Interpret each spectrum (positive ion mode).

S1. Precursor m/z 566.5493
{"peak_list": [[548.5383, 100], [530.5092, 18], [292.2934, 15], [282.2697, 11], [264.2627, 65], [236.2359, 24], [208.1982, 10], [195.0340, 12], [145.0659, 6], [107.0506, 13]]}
Likely the lipid Cer 36:1;O2 (C36H71NO3, [M+H]+). A better scan would help confirm this. Estimated probability 0.78. Elutes at 11.9 min.
Peaks: 107.0506 C7H7O+; 236.2359 C16H30N+; 548.5383 C36H70NO2+

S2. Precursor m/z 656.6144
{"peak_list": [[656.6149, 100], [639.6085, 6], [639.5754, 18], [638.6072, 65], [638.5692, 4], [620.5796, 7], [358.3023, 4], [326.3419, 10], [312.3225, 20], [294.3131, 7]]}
Tentative composition C40H82NO5+. A better scan would help confirm this. Estimated probability 0.79. Elutes at 11.9 min.
Peaks: 294.3131 C20H40N+; 326.3419 C21H44NO+; 638.6072 C40H80NO4+; 656.6149 precursor

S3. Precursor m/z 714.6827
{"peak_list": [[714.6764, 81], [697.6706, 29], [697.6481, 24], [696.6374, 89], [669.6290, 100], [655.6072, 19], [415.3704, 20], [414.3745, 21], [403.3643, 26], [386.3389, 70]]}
Losses from the precursor: C2H7N to 669.6290, C3H9N to 655.6072. Elutes at 12.1 min.

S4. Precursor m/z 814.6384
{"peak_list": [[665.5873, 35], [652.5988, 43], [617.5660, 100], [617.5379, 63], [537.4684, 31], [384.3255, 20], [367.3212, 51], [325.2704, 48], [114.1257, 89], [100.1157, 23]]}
Tentatively the lipid PC 38:2 (C46H88NO8P, [M+H]+). A better scan would help confirm this. Estimated probability 0.60. Elutes at 11.8 min.
Peaks: 367.3212 C23H43O3+; 384.3255 C26H42NO+

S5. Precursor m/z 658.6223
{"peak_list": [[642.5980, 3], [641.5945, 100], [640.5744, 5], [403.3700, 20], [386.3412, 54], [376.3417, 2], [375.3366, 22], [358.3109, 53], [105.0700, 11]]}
Tentative composition C42H80N3O2+. Estimated probability 0.65. Elutes at 11.8 min.
Ranked candidates for C42H76N2O2 [M+NH4]+: CCCCCCCCCCCCCCCCCC(=O)NCc1cccc(CNC(=O)CCCCCCCCCCCCCCC)c1 (in silico) 0.20; other 0.80
Peaks: 105.0700 C8H9+; 358.3109 C24H40NO+; 375.3366 C24H43N2O+; 386.3412 C26H44NO+; 403.3700 C26H47N2O+; 641.5945 C42H77N2O2+

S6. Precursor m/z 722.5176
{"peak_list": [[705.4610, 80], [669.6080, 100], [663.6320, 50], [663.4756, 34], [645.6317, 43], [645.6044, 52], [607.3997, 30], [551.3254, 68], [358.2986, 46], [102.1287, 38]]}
Small ions: 102.1287 C6H16N+. Elutes at 11.8 min.

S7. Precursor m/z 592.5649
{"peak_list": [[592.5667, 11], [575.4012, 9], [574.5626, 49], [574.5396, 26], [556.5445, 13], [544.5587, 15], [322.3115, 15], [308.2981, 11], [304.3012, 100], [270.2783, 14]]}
Likely the lipid Cer 38:2;O2 (C38H73NO3, [M+H]+). Estimated probability 0.75. Elutes at 11.9 min.
Peaks: 270.2783 C17H36NO+; 304.3012 C21H38N+; 322.3115 C21H40NO+; 556.5445 C38H70NO+; 592.5667 precursor

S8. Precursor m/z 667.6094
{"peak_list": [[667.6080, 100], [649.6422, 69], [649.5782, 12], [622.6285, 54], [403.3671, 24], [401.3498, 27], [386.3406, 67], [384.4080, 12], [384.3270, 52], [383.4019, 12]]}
Not annotated. Elutes at 11.8 min.

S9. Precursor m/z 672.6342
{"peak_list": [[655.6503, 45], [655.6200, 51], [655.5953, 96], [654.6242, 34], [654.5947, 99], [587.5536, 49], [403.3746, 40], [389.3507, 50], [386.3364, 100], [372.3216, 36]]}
Losses from the precursor: H2O to 654.6242. Elutes at 12.2 min.

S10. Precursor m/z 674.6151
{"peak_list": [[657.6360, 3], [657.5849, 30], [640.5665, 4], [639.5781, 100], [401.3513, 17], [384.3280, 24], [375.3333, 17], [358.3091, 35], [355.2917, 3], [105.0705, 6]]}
Losses from the precursor: NH3 to 657.5849, H2O + NH3 to 639.5781. Small ions: 105.0705 C8H9+. Elutes at 11.8 min.

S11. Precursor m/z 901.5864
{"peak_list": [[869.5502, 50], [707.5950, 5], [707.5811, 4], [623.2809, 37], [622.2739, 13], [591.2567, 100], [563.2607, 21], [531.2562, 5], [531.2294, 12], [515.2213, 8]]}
Tentative composition C56H77N4O6+. Estimated probability 0.68. Elutes at 12.0 min.
Peaks: 563.2607 C34H35N4O4+; 591.2567 C35H35N4O5+

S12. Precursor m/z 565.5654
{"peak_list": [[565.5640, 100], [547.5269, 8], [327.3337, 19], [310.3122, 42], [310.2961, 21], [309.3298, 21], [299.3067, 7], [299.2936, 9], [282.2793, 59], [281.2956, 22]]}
[M+H]+ of C36H72N2O2; probably N-[2-(hexadecanoylamino)ethyl]octadecanamide, CCCCCCCCCCCCCCCCCC(=O)NCCNC(=O)CCCCCCCCCCCCCCC or a near isomer. Estimated probability 0.71. Elutes at 12.1 min.
Ranked candidates for C36H72N2O2 [M+H]+: N-[2-(hexadecanoylamino)ethyl]octadecanamide, CCCCCCCCCCCCCCCCCC(=O)NCCNC(=O)CCCCCCCCCCCCCCC 0.71; other 0.29
Peaks: 281.2956 C18H37N2+; 282.2793 C18H36NO+; 299.2936 C19H39O2+; 299.3067 C18H39N2O+; 310.3122 C20H40NO+; 565.5640 precursor

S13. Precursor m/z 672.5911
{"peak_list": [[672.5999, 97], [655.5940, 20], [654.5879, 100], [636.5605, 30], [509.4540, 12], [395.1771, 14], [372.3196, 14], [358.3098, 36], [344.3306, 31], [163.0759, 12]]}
Tentatively the lipid Cer 43:5;O3 (C43H77NO4, [M+H]+). Estimated probability 0.58. Elutes at 11.9 min.
Peaks: 163.0759 C10H11O2+; 344.3306 C24H42N+; 358.3098 C24H40NO+; 509.4540 C32H61O4+; 654.5879 C43H76NO3+; 672.5999 precursor

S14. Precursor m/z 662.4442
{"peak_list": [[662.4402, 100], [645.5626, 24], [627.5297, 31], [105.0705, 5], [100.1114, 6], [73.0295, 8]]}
Small ions: 105.0705 C8H9+, 100.1114 C6H14N+, 73.0295 C3H5O2+. Elutes at 11.9 min.

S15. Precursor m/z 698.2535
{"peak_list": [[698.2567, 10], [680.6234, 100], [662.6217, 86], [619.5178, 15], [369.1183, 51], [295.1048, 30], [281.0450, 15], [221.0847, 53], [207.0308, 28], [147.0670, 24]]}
Reads as siloxane background ion. A better scan would help confirm this. Estimated probability 0.93. Elutes at 11.8 min.

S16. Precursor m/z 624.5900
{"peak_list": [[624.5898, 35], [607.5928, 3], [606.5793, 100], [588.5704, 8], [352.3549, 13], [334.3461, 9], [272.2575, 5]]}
Tentatively the lipid Cer 39:1;O3 (C39H77NO4, [M+H]+). Estimated probability 0.54. Elutes at 12.2 min.
Peaks: 272.2575 C16H34NO2+; 334.3461 C23H44N+; 352.3549 C23H46NO+; 588.5704 C39H74NO2+; 606.5793 C39H76NO3+; 624.5898 precursor

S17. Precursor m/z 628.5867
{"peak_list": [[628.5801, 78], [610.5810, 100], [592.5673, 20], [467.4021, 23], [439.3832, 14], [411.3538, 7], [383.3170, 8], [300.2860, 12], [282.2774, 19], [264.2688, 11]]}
Formula candidates: C38H78NO5+ (48% of fragment height). If C38H78NO5+: peaks explained: 610.5810 C38H76NO4+, 592.5673 C38H74NO3+, 282.2774 C18H36NO+, 264.2688 C18H34N+. Losses from the precursor: 2 H2O to 592.5673. Elutes at 12.0 min.

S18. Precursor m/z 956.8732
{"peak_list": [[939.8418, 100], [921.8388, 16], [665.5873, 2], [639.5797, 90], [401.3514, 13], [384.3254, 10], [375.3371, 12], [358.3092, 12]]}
Losses from the precursor: NH3 to 939.8418, H2O + NH3 to 921.8388. Elutes at 12.0 min.

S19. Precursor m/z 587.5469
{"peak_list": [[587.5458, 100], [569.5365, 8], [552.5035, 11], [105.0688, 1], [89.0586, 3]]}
The ion is C36H72N2NaO2+. Another ion of the same compound would help confirm this. Estimated probability 0.98. Elutes at 12.1 min.
Peaks: 569.5365 C36H70N2NaO+; 587.5458 precursor

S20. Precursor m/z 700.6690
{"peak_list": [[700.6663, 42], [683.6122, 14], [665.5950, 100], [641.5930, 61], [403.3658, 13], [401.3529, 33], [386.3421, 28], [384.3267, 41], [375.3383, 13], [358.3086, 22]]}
Losses from the precursor: C3H9N to 641.5930. Elutes at 11.8 min.

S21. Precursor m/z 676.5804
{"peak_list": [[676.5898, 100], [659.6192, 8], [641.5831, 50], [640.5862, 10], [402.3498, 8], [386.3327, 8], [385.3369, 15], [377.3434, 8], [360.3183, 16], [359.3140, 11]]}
Tentative composition C40H79NNaO5+. Another ion of the same compound would help confirm this. Elutes at 12.2 min.

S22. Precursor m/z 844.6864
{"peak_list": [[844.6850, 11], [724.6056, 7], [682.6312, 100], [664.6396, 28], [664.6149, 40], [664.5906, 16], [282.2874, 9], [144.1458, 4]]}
Likely the lipid HexCer 42:1;O4 (C48H93NO10, [M+H]+). Estimated probability 0.82. Elutes at 12.2 min.
Peaks: 664.5906 C41H78NO5+; 664.6396 C46H82NO+; 682.6312 C42H84NO5+; 724.6056 C43H82NO7+; 844.6850 precursor

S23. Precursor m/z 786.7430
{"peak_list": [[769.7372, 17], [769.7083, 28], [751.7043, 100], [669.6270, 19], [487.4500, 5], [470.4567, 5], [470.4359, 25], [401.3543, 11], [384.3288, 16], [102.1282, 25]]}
Losses from the precursor: H2O + NH3 to 751.7043. Small ions: 102.1282 C6H16N+. Elutes at 11.9 min.

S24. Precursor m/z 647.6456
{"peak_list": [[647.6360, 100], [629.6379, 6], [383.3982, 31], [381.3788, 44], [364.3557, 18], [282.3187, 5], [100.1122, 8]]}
Losses from the precursor: H2O to 629.6379. Small ions: 100.1122 C6H14N+. Elutes at 11.8 min.

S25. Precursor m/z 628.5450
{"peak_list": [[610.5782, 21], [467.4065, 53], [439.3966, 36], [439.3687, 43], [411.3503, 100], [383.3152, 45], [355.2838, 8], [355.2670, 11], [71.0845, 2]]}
Tentative composition C37H74NO6+. A better scan would help confirm this. Estimated probability 0.84. Elutes at 12.0 min.
Peaks: 355.2838 C21H39O4+; 383.3152 C23H43O4+; 411.3503 C25H47O4+; 467.4065 C29H55O4+

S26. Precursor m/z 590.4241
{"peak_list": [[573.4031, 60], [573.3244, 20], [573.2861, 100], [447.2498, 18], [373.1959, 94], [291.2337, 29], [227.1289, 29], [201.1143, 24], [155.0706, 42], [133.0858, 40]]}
Tentative composition C31H60NO9+. Elutes at 11.8 min.

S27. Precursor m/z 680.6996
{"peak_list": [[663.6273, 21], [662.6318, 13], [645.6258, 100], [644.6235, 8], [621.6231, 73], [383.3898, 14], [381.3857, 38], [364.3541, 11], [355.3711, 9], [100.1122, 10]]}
Losses from the precursor: C3H9N to 621.6231. Small ions: 100.1122 C6H14N+. Elutes at 11.8 min.

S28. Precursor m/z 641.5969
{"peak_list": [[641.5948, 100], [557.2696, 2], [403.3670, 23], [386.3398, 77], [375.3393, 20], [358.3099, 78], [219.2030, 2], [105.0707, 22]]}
C42H77N2O2+; most likely C42H76N2O2 as [M+H]+. No structure assigned. Estimated probability 0.89. Elutes at 11.8 min.
Ranked candidates for C42H76N2O2 [M+H]+: CCCCCCCCCCCCCCCCCC(=O)NCc1cccc(CNC(=O)CCCCCCCCCCCCCCC)c1 (in silico) 0.21; other 0.79
Peaks: 105.0707 C8H9+; 358.3099 C24H40NO+; 375.3393 C24H43N2O+; 386.3398 C26H44NO+; 403.3670 C26H47N2O+; 641.5948 precursor

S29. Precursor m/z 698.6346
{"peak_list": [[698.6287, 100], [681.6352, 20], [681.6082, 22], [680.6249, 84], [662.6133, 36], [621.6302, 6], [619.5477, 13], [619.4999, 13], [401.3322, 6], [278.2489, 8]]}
Tentative composition C42H84NO6+. A better scan would help confirm this. Estimated probability 0.90. Elutes at 12.1 min.
Peaks: 278.2489 C18H32NO+; 662.6133 C42H80NO4+; 680.6249 C42H82NO5+; 681.6082 C42H81O6+; 698.6287 precursor

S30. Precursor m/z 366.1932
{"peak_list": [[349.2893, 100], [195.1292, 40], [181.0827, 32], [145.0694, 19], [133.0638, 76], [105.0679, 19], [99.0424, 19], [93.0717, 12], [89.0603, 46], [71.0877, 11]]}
Tentative composition C19H28NO6+. Another ion of the same compound would help confirm this. Much of the strong signal is not assigned to this ion. Elutes at 12.1 min.

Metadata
Instrument: TripleTOF 5600
Method: positive mode, TripleTOF 5600
Run type: pooled QC
Title: Nitrogen deposition soil samples
Repository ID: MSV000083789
